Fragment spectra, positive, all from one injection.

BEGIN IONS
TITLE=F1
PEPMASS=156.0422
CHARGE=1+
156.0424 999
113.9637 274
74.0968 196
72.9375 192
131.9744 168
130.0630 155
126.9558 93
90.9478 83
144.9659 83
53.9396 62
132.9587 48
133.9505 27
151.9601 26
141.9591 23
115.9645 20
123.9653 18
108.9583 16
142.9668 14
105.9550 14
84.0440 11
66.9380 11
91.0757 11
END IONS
Likely inorganic or metal-containing ion. This scan alone may not settle the call. (p = 0.78). It comes off at 3 s.

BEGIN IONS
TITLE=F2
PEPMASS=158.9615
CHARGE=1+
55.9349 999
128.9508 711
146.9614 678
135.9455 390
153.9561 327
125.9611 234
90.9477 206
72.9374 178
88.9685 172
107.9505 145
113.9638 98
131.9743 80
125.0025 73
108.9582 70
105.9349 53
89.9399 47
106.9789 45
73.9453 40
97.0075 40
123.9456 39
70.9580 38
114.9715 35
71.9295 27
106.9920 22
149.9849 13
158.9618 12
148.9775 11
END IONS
Likely inorganic or metal-containing ion. (p = 0.80). It comes off at 4 s.

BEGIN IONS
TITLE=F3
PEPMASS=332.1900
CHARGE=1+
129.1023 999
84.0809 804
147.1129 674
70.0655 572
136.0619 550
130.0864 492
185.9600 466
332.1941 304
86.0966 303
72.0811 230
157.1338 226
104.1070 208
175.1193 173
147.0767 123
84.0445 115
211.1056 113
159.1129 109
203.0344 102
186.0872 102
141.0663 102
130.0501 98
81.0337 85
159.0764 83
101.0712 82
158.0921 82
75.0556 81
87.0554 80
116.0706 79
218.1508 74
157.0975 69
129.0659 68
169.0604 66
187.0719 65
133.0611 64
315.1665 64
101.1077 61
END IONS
C13H26N5O5+; most likely C13H25N5O5 as [M+H]+. No structure assigned. (p = 0.73). It comes off at 14 s.
Peak formulas, by exact mass: 70.0655 C4H8N+; 72.0811 C4H10N+; 75.0556 C2H7N2O+; 81.0337 C5H5O+; 84.0445 C4H6NO+; 84.0809 C5H10N+; 86.0966 C5H12N+; 87.0554 C3H7N2O+; 101.0712 C4H9N2O+; 101.1077 C5H13N2+; 104.1070 C5H14NO+; 116.0706 C5H10NO2+; 129.0659 C5H9N2O2+; 130.0501 C5H8NO3+; 130.0864 C6H12NO2+; 133.0611 C4H9N2O3+ (C9H17N3O2 lost); 136.0619 C5H6N5+ (C8H20O5 lost); 141.0663 C6H9N2O2+ (C7H17N3O3 lost); 147.0767 C5H11N2O3+ (C8H15N3O2 lost); 147.1129 C6H15N2O2+ (C7H11N3O3 lost); 157.0975 C7H13N2O2+ (C6H13N3O3 lost); 157.1338 C8H17N2O+ (C5H9N3O4 lost); 158.0921 C6H12N3O2+ (C7H14N2O3 lost); 159.0764 C6H11N2O3+ (C7H15N3O2 lost); 159.1129 C7H15N2O2+ (C6H11N3O3 lost); 169.0604 C7H9N2O3+ (C6H17N3O2 lost); 175.1193 C6H15N4O2+ (C7H11NO3 lost); 186.0872 C7H12N3O3+ (C6H14N2O2 lost); 187.0719 C7H11N2O4+ (C6H15N3O lost); 211.1056 C8H13N5O2+•; 218.1508 C9H20N3O3+ (C4H6N2O2 lost); 315.1665 C13H23N4O5+ (NH3 lost); 332.1941 C13H26N5O5+ precursor

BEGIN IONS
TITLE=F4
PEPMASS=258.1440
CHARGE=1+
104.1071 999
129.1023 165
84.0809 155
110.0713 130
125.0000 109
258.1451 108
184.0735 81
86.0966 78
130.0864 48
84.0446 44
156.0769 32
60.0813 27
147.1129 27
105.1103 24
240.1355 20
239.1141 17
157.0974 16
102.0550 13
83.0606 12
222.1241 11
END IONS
Best ion formula, uncertain: C11H20N3O4+. (p = 0.54). It comes off at 13 s.
Peak formulas, by exact mass: 84.0446 C4H6NO+ (C7H14N2O3 lost); 84.0809 C5H10N+ (C6H10N2O4 lost); 86.0966 C5H12N+ (C6H8N2O4 lost); 104.1071 C5H14NO+ (C6H6N2O3 lost); 110.0713 C5H8N3+ (C6H12O4 lost); 130.0864 C6H12NO2+ (C5H8N2O2 lost); 258.1451 C11H20N3O4+ precursor
Ranked candidates for C11H19N3O4 [M+H]+: PyroGlu-Lys, NCCCCC(NC(=O)C1CCC(=O)N1)C(=O)O 0.30; not listed 0.70

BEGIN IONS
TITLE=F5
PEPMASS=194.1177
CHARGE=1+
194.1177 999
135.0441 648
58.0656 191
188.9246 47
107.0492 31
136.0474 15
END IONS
[M]+ of C11H16NO2; best candidate, uncertain: (4-carboxyphenyl)methyl-trimethylazanium, C[N+](C)(C)Cc1ccc(C(=O)O)cc1. (p = 0.58). It comes off at 2 s.
Peak formulas, by exact mass: 58.0656 C3H8N+ (C8H8O2 lost); 107.0492 C7H7O+ (C4H9NO lost); 135.0441 C8H7O2+ (C3H9N lost); 194.1177 C11H16NO2+ precursor
Ranked candidates for C11H16NO2 [M]+: (4-carboxyphenyl)methyl-trimethylazanium, C[N+](C)(C)Cc1ccc(C(=O)O)cc1 0.58; (3-carboxyphenyl)methyl-trimethylazanium, C[N+](C)(C)Cc1cccc(C(=O)O)c1 0.06; not listed 0.36

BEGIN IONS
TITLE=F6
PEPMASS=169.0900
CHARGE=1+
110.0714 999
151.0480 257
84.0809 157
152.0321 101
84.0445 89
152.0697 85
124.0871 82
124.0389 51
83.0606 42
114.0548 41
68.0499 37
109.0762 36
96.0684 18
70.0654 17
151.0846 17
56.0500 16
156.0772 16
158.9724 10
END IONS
No formula scored well. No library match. It comes off at 13 s.

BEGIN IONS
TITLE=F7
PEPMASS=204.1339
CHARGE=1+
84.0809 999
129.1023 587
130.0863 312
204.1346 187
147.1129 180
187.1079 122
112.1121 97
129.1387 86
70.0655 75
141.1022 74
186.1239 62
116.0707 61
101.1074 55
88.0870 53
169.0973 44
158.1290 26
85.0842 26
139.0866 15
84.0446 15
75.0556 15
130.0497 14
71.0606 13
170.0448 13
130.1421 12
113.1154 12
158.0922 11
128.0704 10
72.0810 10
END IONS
[M+H]+ of C8H17N3O3; probably GK dipeptide, NCCCCC(NC(=O)CN)C(=O)O or a near isomer. Class: Carboxylic acids and derivatives. (p = 0.73). It comes off at 13 s.
Peak formulas, by exact mass: 70.0655 C4H8N+ (C4H10N2O3 lost); 84.0809 C5H10N+ (C3H8N2O3 lost); 88.0870 C3H10N3+ (C5H8O3 lost); 101.1074 C5H13N2+ (C3H5NO3 lost); 112.1121 C7H14N+ (CH4N2O3 lost); 116.0707 C5H10NO2+ (C3H8N2O lost); 129.1387 C7H17N2+ (CHNO3 lost); 130.0863 C6H12NO2+ (C2H6N2O lost); 141.1022 C7H13N2O+ (CH5NO2 lost); 147.1129 C6H15N2O2+ (C2H3NO lost); 169.0973 C8H13N2O2+ (H2O + NH3 lost); 186.1239 C8H16N3O2+ (H2O lost); 187.1079 C8H15N2O3+ (NH3 lost); 204.1346 C8H18N3O3+ precursor
Ranked candidates for C8H17N3O3 [M+H]+: GK dipeptide, NCCCCC(NC(=O)CN)C(=O)O 0.73; not listed 0.27

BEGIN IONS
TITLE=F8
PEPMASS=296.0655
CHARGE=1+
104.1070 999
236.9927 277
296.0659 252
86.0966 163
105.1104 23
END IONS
[M+K]+ of C8H20NO6P, probably Glycero-3-phosphocholine, C[N+](C)(C)CCOP(=O)([O-])OCC(O)CO. Class: Glycerophospholipids. (p = 0.87). It comes off at 14 s.
Peak formulas, by exact mass: 86.0966 C5H12N+; 104.1070 C5H14NO+ choline; 236.9927 C5H11KO6P+ (piece *CCOP(=O)([O-])OCC(O)CO); 296.0659 C8H20KNO6P+ precursor
Ranked candidates for C8H20NO6P [M+K]+: Glycero-3-phosphocholine, C[N+](C)(C)CCOP(=O)([O-])OCC(O)CO 0.87; not listed 0.13

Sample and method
Organism: Mus musculus
Acquired on: Q Exactive
Sample: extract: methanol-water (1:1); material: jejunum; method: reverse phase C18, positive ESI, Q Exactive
Title: ABX 3D Mouse Plates 1-16
Tags: 3DMouse
